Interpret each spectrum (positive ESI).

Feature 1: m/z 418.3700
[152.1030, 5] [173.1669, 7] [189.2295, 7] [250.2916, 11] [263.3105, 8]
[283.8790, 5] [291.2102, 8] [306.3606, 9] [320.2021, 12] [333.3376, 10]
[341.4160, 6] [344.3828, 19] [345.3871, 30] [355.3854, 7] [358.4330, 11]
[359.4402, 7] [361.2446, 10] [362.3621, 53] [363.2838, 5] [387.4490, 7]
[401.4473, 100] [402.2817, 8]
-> Best ion formula, uncertain: C27H48NO2+. This scan alone may not settle the call. Some main peaks are unassigned, so the spectrum may be mixed. It comes off at 2177 s.

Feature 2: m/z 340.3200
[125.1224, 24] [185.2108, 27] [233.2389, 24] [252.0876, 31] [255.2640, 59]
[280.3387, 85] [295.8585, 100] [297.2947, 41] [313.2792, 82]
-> Best ion formula, uncertain: C21H42NO2+. Some main peaks are unassigned, so the spectrum may be mixed. It comes off at 2221 s.

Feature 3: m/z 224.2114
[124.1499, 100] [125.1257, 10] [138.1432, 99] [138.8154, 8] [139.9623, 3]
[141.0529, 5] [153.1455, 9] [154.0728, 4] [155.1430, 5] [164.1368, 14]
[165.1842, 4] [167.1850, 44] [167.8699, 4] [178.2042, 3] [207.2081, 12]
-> Best ion formula, uncertain: C13H26N3+. This scan alone may not settle the call. Some main peaks are unassigned, so the spectrum may be mixed. It comes off at 2234 s.

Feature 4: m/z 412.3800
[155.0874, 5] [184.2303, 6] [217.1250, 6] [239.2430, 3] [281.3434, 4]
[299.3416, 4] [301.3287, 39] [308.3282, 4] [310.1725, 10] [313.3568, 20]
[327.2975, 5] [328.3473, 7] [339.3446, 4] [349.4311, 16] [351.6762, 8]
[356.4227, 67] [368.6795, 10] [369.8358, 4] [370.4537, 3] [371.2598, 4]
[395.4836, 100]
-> The ion is C25H50NO3+. This scan alone may not settle the call. Some main peaks are unassigned, so the spectrum may be mixed. It comes off at 2163 s.

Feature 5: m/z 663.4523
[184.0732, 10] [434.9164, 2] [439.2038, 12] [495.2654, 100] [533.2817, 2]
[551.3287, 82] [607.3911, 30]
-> [M+H]+ of C42H63O4P, probably Tris(2,4-di-tert-butylphenyl)phosphate, CC(C)(C)c1ccc(OP(=O)(Oc2ccc(C(C)(C)C)cc2C(C)(C)C)Oc2ccc(C(C)(C)C)cc2C(C)(C)C)c(C(C)(C)C)c1. Class: Organic phosphoric acids and derivatives. Estimated probability 0.80. It comes off at 2114 s.
Possible structures for C42H63O4P [M+H]+ (probability): Tris(2,4-di-tert-butylphenyl)phosphate, CC(C)(C)c1ccc(OP(=O)(Oc2ccc(C(C)(C)C)cc2C(C)(C)C)Oc2ccc(C(C)(C)C)cc2C(C)(C)C)c(C(C)(C)C)c1, p=0.80; tris(3,5-ditert-butylphenyl) phosphate, CC(C)(C)c1cc(OP(=O)(Oc2cc(C(C)(C)C)cc(C(C)(C)C)c2)Oc2cc(C(C)(C)C)cc(C(C)(C)C)c2)cc(C(C)(C)C)c1, p=0.04; other, p=0.16
Annotated peaks: m/z 607.3911 C38H56O4P+ (loss of C4H8); m/z 551.3287 C34H48O4P+; m/z 495.2654 C30H40O4P+; m/z 439.2038 C26H32O4P+

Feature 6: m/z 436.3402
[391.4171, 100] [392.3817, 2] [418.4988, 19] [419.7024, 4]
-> Best ion formula, uncertain: C26H46NO4+. Some main peaks are unassigned, so the spectrum may be mixed. It comes off at 2168 s.

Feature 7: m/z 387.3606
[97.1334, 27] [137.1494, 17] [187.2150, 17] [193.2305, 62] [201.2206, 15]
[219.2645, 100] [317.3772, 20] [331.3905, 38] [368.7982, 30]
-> The ion is C27H47O+. This scan alone may not settle the call. Some main peaks are unassigned, so the spectrum may be mixed. It comes off at 2205 s.

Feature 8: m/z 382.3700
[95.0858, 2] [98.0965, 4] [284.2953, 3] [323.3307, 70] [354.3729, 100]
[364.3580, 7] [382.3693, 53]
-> Ion C24H48NO2+, likely [M+H]+ of C24H47NO2; structure open. Estimated probability 0.76. It comes off at 2179 s.
Annotated peaks: m/z 382.3693 C24H48NO2+ precursor; m/z 364.3580 C24H46NO+ (loss of H2O); m/z 354.3729 C23H48NO+ (loss of CO); m/z 323.3307 C22H43O+ (loss of C2H5NO)

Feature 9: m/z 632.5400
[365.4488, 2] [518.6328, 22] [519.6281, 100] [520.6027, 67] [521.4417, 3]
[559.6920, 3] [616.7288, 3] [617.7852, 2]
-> Likely inorganic or metal-containing ion. This scan alone may not settle the call. Estimated probability 0.78. It comes off at 2075 s.

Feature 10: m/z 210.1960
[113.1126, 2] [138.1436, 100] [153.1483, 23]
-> The ion is C12H24N3+. This scan alone may not settle the call. Some main peaks are unassigned, so the spectrum may be mixed. It comes off at 2074 s.

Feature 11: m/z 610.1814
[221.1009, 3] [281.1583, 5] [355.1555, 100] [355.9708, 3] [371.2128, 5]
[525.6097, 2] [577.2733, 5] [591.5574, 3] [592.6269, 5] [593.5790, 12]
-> Likely siloxane background ion. This scan alone may not settle the call. Estimated probability 0.93. It comes off at 2098 s.

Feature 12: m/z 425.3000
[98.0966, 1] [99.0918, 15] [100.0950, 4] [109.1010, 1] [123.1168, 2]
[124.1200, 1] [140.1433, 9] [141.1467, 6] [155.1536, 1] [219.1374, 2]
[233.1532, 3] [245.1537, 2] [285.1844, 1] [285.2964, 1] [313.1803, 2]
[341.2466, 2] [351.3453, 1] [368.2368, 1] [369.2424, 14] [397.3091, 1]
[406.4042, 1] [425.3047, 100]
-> Fragments with one fitting formula: 155.1536 C9H19N2+, 140.1433 C9H18N+, 123.1168 C9H15+, 109.1010 C8H13+, 99.0918 C5H11N2+, 98.0966 C6H12N+. No formula scored well. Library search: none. It comes off at 2080 s.

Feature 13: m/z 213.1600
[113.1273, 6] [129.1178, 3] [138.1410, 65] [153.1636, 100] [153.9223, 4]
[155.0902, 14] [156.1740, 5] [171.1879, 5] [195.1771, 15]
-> Best ion formula, uncertain: C11H21N2O2+. It comes off at 2065 s.

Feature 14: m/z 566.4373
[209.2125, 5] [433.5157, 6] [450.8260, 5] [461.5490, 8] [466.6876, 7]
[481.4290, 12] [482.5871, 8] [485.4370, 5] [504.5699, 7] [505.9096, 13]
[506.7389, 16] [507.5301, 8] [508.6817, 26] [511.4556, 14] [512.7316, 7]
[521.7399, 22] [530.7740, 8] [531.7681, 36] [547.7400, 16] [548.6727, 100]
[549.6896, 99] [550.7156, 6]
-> Best ion formula, uncertain: C33H60NO6+. This scan alone may not settle the call. Some main peaks are unassigned, so the spectrum may be mixed. It comes off at 2172 s.

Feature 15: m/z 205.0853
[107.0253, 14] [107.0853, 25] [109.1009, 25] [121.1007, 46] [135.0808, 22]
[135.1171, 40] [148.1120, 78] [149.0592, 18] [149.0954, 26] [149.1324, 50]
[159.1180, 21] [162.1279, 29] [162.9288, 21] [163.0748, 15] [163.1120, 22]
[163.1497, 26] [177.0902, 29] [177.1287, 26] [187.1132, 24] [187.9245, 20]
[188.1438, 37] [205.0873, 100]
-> Best ion formula, uncertain: C12H13O3+. This spectrum alone may not be enough to confirm it. It comes off at 2103 s.

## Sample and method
Sample origin: Homo sapiens
Acquired on: LTQ Orbitrap Velos
Study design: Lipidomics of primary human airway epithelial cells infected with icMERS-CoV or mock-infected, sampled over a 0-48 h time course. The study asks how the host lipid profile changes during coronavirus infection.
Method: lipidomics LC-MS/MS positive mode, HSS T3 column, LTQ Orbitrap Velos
Treatment: mock infection
Material: primary human airway epithelial cells
Time: 48 h
Study: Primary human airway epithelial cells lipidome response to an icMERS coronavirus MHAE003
